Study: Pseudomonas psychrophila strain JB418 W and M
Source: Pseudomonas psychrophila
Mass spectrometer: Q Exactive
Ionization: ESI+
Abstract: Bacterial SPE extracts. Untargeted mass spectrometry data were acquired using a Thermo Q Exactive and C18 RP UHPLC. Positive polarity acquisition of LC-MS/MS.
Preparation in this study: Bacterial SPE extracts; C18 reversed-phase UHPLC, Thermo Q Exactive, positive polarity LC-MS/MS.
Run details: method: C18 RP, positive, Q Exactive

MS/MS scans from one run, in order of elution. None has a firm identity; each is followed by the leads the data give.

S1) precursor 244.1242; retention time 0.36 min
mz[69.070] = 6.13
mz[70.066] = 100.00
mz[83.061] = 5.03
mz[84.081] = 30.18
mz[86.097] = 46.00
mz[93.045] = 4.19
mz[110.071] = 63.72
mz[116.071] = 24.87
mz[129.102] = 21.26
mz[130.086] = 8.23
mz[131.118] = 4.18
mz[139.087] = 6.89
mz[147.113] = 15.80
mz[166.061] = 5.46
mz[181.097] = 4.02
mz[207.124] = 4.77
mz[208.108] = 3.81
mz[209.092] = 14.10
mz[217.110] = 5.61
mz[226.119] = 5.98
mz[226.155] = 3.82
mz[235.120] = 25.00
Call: Fragments with one fitting formula: 139.087 C7H11N2O+, 129.102 C6H13N2O+, 110.071 C5H8N3+, 83.061 C4H7N2+. Often a marker: 110.071 (histidine immonium); isomers are possible.

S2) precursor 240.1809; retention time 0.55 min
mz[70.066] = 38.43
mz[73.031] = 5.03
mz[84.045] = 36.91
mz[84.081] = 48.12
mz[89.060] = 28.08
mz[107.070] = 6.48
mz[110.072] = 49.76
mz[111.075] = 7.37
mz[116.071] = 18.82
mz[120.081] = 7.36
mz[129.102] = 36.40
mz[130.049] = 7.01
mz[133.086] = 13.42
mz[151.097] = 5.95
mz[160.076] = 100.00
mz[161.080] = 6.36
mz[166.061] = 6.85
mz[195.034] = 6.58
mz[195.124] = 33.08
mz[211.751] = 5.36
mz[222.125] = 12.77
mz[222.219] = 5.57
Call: Ion formula probably C10H26NO5+. The call may need more than this one scan.

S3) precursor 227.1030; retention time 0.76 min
mz[70.066] = 100.00 C4H8N+
mz[84.045] = 14.90 C4H6NO+
mz[84.960] = 6.56
mz[86.097] = 56.64 C5H12N+
mz[90.977] = 11.59
mz[96.081] = 5.69 C6H10N+
mz[107.109] = 4.57
mz[113.035] = 5.09 C4H5N2O2+
mz[116.071] = 7.40 C5H10NO2+
mz[141.103] = 13.82 C7H13N2O+
mz[169.098] = 6.62 C8H13N2O2+
mz[199.182] = 5.04
mz[208.946] = 5.13
mz[211.108] = 19.80
mz[227.106] = 11.21
Call: Ion C10H15N2O4+, likely [M+H]+ of C10H14N2O4; structure open.
Possible structures for C10H16N2O5 [M+H-H2O]+ (probability): Glu-Pro, NC(CCC(=O)O)C(=O)N1CCCC1C(=O)O 0.13; Prolylglutamic acid, O=C(O)CCC(NC(=O)C1CCCN1)C(=O)O 0.04; something else 0.83

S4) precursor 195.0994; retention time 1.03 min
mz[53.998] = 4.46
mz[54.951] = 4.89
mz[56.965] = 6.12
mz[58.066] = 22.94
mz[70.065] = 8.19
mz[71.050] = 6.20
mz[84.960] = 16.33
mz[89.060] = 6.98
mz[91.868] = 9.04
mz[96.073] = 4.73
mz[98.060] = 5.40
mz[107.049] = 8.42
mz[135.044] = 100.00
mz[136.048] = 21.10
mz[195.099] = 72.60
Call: Fragments with one fitting formula: 89.060 C4H9O2+, 71.050 C4H7O+, 70.065 C4H8N+, 58.066 C3H8N+.

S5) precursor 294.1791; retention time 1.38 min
mz[51.918] = 4.23
mz[58.030] = 5.36
mz[69.095] = 4.62
mz[86.097] = 6.15 C5H12N+
mz[91.867] = 5.98
mz[129.102] = 7.12 C6H13N2O+
mz[136.076] = 11.23 C8H10NO+
mz[161.055] = 5.39
mz[294.179] = 100.00 precursor
Call: Ion C13H25N3NaO3+, likely [M+Na]+ of C13H25N3O3; structure open. This ion alone may not settle the call.

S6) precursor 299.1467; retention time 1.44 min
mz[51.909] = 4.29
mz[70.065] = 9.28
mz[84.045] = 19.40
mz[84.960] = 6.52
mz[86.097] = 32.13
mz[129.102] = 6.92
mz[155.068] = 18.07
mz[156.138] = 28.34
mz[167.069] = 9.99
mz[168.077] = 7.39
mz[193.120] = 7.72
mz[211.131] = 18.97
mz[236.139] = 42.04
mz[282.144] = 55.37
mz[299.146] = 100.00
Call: Fragments with one fitting formula: 168.077 C7H10N3O2+, 156.138 C9H18NO+, 129.102 C6H13N2O+, 86.097 C5H12N+, 84.045 C4H6NO+, 70.065 C4H8N+. Often a marker: 86.097 (leucine or isoleucine immonium), 84.045 (glutamate or glutamine fragment), 70.065 (proline immonium); isomers are possible.

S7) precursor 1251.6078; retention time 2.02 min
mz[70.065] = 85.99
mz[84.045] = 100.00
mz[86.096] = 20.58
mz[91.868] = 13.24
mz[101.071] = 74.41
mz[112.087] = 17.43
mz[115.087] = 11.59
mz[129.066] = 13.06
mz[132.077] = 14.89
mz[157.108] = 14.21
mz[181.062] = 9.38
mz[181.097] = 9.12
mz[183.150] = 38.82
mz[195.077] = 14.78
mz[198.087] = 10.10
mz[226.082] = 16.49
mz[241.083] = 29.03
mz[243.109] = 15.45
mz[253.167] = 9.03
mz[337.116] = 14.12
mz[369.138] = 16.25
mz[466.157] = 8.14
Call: Fragments with one fitting formula: 157.108 C6H13N4O+, 129.066 C5H9N2O2+, 115.087 C5H11N2O+, 112.087 C5H10N3+, 101.071 C4H9N2O+, 86.096 C5H12N+, 84.045 C4H6NO+, 70.065 C4H8N+. Often a marker: 86.096 (leucine or isoleucine immonium), 84.045 (glutamate or glutamine fragment), 70.065 (proline immonium); isomers are possible.

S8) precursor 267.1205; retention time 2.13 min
mz[63.886] = 1.91
mz[70.066] = 2.01
mz[84.081] = 3.63
mz[110.007] = 2.24
mz[117.055] = 4.25 C5H9O3+
mz[123.042] = 8.25 C5H8NaO2+
mz[179.104] = 19.17 C9H16NaO2+
mz[191.068] = 4.50 C9H12NaO3+
mz[203.104] = 3.57 C11H16NaO2+
mz[209.078] = 81.15 C9H14NaO4+
mz[210.082] = 3.37
mz[221.115] = 3.75 C11H18NaO3+
mz[231.099] = 2.04
mz[249.110] = 7.04 C12H18NaO4+
mz[267.120] = 100.00 precursor
Call: Ion C12H20NaO5+, likely [M+Na]+ of C12H20O5; structure open.

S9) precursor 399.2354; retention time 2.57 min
mz[60.056] = 14.44
mz[70.066] = 52.59 C4H8N+
mz[72.081] = 9.47 C4H10N+
mz[84.045] = 8.44 C4H6NO+
mz[86.097] = 15.82 C5H12N+
mz[110.071] = 4.88 C5H8N3+
mz[112.087] = 27.59 C5H10N3+
mz[115.087] = 5.33 C5H11N2O+
mz[140.082] = 6.20 C6H10N3O+
mz[157.109] = 17.93 C6H13N4O+
mz[181.097] = 5.29 C9H13N2O2+
mz[199.108] = 10.64 C9H15N2O3+
mz[209.092] = 4.74 C10H13N2O3+
mz[227.103] = 13.09 C10H15N2O4+
mz[241.130] = 28.49 C10H17N4O3+
mz[258.156] = 30.00 C10H20N5O3+
mz[269.125] = 10.92 C11H17N4O4+
mz[286.151] = 93.55 C11H20N5O4+
mz[287.155] = 5.50
mz[371.241] = 100.00 C16H31N6O4+
mz[372.243] = 8.51
mz[399.236] = 57.28 precursor
Call: Ion formula probably C17H31N6O5+.

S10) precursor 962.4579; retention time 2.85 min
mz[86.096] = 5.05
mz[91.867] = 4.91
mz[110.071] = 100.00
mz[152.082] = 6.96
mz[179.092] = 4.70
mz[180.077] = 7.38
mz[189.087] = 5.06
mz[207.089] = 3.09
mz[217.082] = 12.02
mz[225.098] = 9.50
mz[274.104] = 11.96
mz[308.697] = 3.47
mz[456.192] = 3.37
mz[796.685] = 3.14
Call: Fragments with one fitting formula: 152.082 C7H10N3O+, 110.071 C5H8N3+, 86.096 C5H12N+. Often a marker: 110.071 (histidine immonium); isomers are possible.

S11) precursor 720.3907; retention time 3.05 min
mz[56.050] = 8.02 C3H6N+
mz[70.065] = 100.00 C4H8N+
mz[72.081] = 16.39 C4H10N+
mz[84.044] = 13.28 C4H6NO+
mz[84.081] = 15.34 C5H10N+
mz[86.097] = 41.46 C5H12N+
mz[87.055] = 7.48 C3H7N2O+
mz[102.055] = 6.94 C4H8NO2+
mz[104.053] = 6.30
mz[120.081] = 7.02 C8H10N+
mz[129.103] = 8.42 C6H13N2O+
mz[133.061] = 16.47 C4H9N2O3+
mz[136.076] = 8.59 C8H10NO+
mz[171.113] = 8.36 C8H15N2O2+
mz[175.087] = 9.14 C10H11N2O+
mz[181.097] = 7.71 C9H13N2O2+
mz[183.150] = 15.93 C10H19N2O+
mz[217.117] = 8.57
mz[221.093] = 21.12 C11H13N2O3+
mz[226.118] = 11.79 C10H16N3O3+
mz[462.236] = 7.76 C22H32N5O6+
mz[546.743] = 6.50
Call: Ion C32H55N7NaO10+, likely [M+Na]+ of C32H55N7O10; structure open. Class: Carboxylic acids and derivatives. This ion alone may not settle the call.

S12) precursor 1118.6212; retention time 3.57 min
mz[56.050] = 7.30 C3H6N+
mz[70.029] = 6.95 C3H4NO+
mz[70.066] = 46.48 C4H8N+
mz[72.081] = 34.38 C4H10N+
mz[84.044] = 7.76 C4H6NO+
mz[86.097] = 100.00 C5H12N+
mz[91.867] = 10.01
mz[104.053] = 9.18
mz[112.087] = 10.76 C5H10N3+
mz[157.130] = 7.42
mz[169.134] = 8.53 C9H17N2O+
mz[175.119] = 7.14 C6H15N4O2+
mz[183.149] = 7.65 C10H19N2O+
mz[185.165] = 19.86 C10H21N2O+
mz[244.094] = 17.90
mz[245.075] = 7.54
mz[257.736] = 7.02
mz[296.086] = 8.30
mz[309.822] = 7.30
mz[680.840] = 8.65
mz[838.252] = 7.69
mz[874.369] = 7.48 C37H52N11O14+
Call: Ion formula probably C51H84N13O15+.

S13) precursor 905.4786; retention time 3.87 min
mz[70.065] = 100.00 C4H8N+
mz[71.069] = 3.55
mz[72.081] = 16.49 C4H10N+
mz[86.096] = 14.76 C5H12N+
mz[87.055] = 5.51 C3H7N2O+
mz[120.081] = 6.43 C8H10N+
mz[164.851] = 3.97
mz[166.086] = 8.52 C9H12NO2+
mz[171.112] = 5.21 C8H15N2O2+
mz[199.107] = 22.63 C9H15N2O3+
mz[201.123] = 4.66 C9H17N2O3+
mz[217.133] = 26.88 C13H17N2O+
mz[219.148] = 4.22
mz[227.103] = 59.08 C10H15N2O4+
mz[245.128] = 12.21 C14H17N2O2+
mz[265.155] = 6.68 C14H21N2O3+
mz[268.165] = 4.25 C13H22N3O3+
mz[326.172] = 13.55
mz[335.659] = 3.67
mz[366.931] = 3.98
mz[491.249] = 8.56
mz[494.875] = 3.64
Call: [M+H]+ of C46H64N8O11; a weak lead is CC(NC(=O)C(N)C(C)C)C(=O)N1CCCC1C(=O)NC(Cc1ccccc1)C(=O)N1CCCC1C(=O)NC(CCC(=O)O)C(=O)NC(C(=O)NC(Cc1ccccc1)C(=O)O)C(C)C or something close to it. Class: Carboxylic acids and derivatives.
Possible structures for C46H64N8O11 [M+H]+ (probability): CC(NC(=O)C(N)C(C)C)C(=O)N1CCCC1C(=O)NC(Cc1ccccc1)C(=O)N1CCCC1C(=O)NC(CCC(=O)O)C(=O)NC(C(=O)NC(Cc1ccccc1)C(=O)O)C(C)C 0.33; CC(NC(=O)C(NC(=O)C(N)Cc1ccccc1)C(C)C)C(=O)N1CCCC1C(=O)NC(Cc1ccccc1)C(=O)N1CCCC1C(=O)NC(CCC(=O)O)C(=O)NC(C(=O)O)C(C)C 0.04; something else 0.63

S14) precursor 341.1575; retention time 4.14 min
mz[56.036] = 0.64
mz[57.034] = 0.57
mz[70.066] = 1.10
mz[71.049] = 1.44 C4H7O+
mz[143.042] = 0.80
mz[145.086] = 10.14 C7H13O3+
mz[167.067] = 1.05 C7H12NaO3+
mz[197.078] = 21.28 C8H14NaO4+
mz[198.081] = 1.24
mz[253.105] = 1.24 C11H18NaO5+
mz[323.184] = 0.99
mz[341.157] = 100.00 precursor
Call: Ion formula probably C15H26NaO7+.

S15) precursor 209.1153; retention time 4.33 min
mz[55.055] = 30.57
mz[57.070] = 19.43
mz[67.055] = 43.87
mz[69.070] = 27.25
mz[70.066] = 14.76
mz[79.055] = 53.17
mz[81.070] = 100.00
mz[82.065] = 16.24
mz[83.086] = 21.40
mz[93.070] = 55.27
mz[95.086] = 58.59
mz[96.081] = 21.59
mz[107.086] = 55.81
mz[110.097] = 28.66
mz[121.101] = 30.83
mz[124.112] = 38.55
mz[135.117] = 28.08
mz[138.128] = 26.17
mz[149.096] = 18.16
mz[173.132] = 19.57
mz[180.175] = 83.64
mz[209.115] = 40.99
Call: Fragments with one fitting formula: 135.117 C10H15+, 121.101 C9H13+, 95.086 C7H11+, 83.086 C6H11+, 81.070 C6H9+, 70.066 C4H8N+, 69.070 C5H9+, 67.055 C5H7+, 57.070 C4H9+, 55.055 C4H7+.
